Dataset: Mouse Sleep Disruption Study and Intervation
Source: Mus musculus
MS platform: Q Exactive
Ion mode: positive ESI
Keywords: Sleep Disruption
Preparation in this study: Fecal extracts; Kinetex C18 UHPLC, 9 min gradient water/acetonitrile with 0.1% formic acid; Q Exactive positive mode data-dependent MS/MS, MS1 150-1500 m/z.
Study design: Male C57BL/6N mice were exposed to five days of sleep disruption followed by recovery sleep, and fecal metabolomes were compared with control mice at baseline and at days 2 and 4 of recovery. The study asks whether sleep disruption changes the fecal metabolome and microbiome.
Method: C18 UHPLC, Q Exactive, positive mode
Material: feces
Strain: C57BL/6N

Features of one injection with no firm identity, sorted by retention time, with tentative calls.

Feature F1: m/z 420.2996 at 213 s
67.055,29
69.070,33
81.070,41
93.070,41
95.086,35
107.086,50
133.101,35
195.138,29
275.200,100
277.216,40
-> By mass alone: 133.101 C10H13+, 107.086 C8H11+, 95.086 C7H11+, 93.070 C7H9+, 81.070 C6H9+, 69.070 C5H9+, 67.055 C5H7+.

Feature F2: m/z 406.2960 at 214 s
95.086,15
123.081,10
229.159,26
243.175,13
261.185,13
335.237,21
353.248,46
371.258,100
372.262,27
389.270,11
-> Losses from the precursor: NH3 to 389.270, H2O + NH3 to 371.258. [M+NH4]+ of C24H36O4; a weak lead is 3,12-Diketocholanic acid, CC(CCC(=O)O)C1CCC2C3CCC4CC(=O)CCC4(C)C3CC(=O)C12C or something close to it. This scan alone may not settle the call.
Chance of each structure for C24H36O4 [M+NH4]+: 3,12-Diketocholanic acid, CC(CCC(=O)O)C1CCC2C3CCC4CC(=O)CCC4(C)C3CC(=O)C12C (39%) | 3,6-Diketocholanic acid, CC(CCC(=O)O)C1CCC2C3CC(=O)C4CC(=O)CCC4(C)C3CCC12C (5%) | something else (56%)

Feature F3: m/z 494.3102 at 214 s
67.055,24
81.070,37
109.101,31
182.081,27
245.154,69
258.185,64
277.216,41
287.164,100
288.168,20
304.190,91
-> C27H44NO7+; most likely C27H43NO7 as [M+H]+. No structure assigned. This scan alone may not settle the call.

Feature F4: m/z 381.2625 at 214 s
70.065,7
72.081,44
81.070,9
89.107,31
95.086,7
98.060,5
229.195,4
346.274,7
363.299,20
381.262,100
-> By mass alone: 95.086 C7H11+, 89.107 C4H13N2+, 81.070 C6H9+, 72.081 C4H10N+, 70.065 C4H8N+. Often a marker: 70.065 (proline immonium); isomers are possible.

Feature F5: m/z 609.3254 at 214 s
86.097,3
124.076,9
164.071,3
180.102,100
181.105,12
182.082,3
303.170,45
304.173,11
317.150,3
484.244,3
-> Tentative composition C33H45N4O7+. Likely class: Tetrapyrroles and derivatives.

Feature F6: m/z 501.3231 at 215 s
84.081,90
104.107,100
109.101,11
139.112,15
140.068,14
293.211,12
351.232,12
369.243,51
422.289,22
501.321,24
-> By mass alone: 109.101 C8H13+, 104.107 C5H14NO+, 84.081 C5H10N+. Often a marker: 104.107 (choline), 84.081 (lysine or pipecolate immonium); isomers are possible.

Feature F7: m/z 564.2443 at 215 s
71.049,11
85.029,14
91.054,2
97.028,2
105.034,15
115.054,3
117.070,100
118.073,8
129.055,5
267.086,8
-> [M+NH4]+ of C28H34O11; a weak lead is CC1OC(OCC2OC(OCC=Cc3ccccc3)C(O)C(O)C2OC(=O)c2ccccc2)C(O)C(O)C1O or something close to it. Likely class: Fatty Acyls.
Chance of each structure for C28H34O11 [M+NH4]+: CC1OC(OCC2OC(OCC=Cc3ccccc3)C(O)C(O)C2OC(=O)c2ccccc2)C(O)C(O)C1O (24%) | something else (76%)

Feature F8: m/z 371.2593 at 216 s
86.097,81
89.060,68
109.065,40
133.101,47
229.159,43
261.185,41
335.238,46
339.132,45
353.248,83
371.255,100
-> Losses from the precursor: H2O to 353.248, 2 H2O to 335.238. By mass alone: 133.101 C10H13+, 89.060 C4H9O2+, 86.097 C5H12N+. Often a marker: 89.060 (polyethylene glycol unit), 86.097 (leucine or isoleucine immonium); isomers are possible.

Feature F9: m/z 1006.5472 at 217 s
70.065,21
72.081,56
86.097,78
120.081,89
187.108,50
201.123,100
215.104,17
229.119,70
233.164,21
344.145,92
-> C47H76N9O15+; most likely C47H75N9O15 as [M+H]+. No structure assigned.

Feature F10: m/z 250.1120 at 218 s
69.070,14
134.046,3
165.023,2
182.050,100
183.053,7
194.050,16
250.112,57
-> Losses from the precursor: C4H8 to 194.050, C5H8 to 182.050. [M+H]+ of C11H15N5S; best candidate, uncertain: N-(3-methylbut-2-enyl)-2-methylsulfanyl-7H-purin-6-amine, CSc1nc(NCC=C(C)C)c2[nH]cnc2n1.
Chance of each structure for C11H15N5S [M+H]+: N-(3-methylbut-2-enyl)-2-methylsulfanyl-7H-purin-6-amine, CSc1nc(NCC=C(C)C)c2[nH]cnc2n1 (62%) | something else (38%)

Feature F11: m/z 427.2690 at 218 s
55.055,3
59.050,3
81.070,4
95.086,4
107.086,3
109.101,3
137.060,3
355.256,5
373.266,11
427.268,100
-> By mass alone: 109.101 C8H13+, 107.086 C8H11+, 95.086 C7H11+, 81.070 C6H9+, 59.050 C3H7O+, 55.055 C4H7+.

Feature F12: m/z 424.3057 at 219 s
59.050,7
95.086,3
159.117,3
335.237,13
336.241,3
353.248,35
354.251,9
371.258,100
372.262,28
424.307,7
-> [M+NH4]+ of C24H38O5; probably 3-Dehydrocholic acid, CC(CCC(=O)O)C1CCC2C3C(O)CC4CC(=O)CCC4(C)C3CC(O)C12C or a near isomer. Likely class: Steroids and steroid derivatives.
Chance of each structure for C24H38O5 [M+NH4]+: 3-Dehydrocholic acid, CC(CCC(=O)O)C1CCC2C3C(O)CC4CC(=O)CCC4(C)C3CC(O)C12C (39%) | something else (61%)

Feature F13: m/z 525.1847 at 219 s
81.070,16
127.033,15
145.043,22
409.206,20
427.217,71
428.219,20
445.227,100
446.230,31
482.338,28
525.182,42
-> Losses from the precursor: SO3 to 445.227. By mass alone: 81.070 C6H9+.

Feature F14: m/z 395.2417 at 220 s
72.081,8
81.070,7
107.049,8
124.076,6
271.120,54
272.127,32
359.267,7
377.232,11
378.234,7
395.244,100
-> Losses from the precursor: H2O to 377.232. Tentative composition C20H36NaO6+. This scan alone may not settle the call.

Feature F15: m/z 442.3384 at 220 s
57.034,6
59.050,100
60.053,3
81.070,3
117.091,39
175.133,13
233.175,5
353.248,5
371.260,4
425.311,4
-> [M+NH4]+ of C21H44O8, probably PPG (7), CC(O)COC(C)COC(C)COC(C)COC(C)COC(C)COC(C)CO.
Chance of each structure for C21H44O8 [M+NH4]+: PPG (7), CC(O)COC(C)COC(C)COC(C)COC(C)COC(C)COC(C)CO (84%) | CC(O)COCC(C)OCC(C)OCC(C)OCC(C)OCC(C)OCC(C)O (3%) | something else (13%)
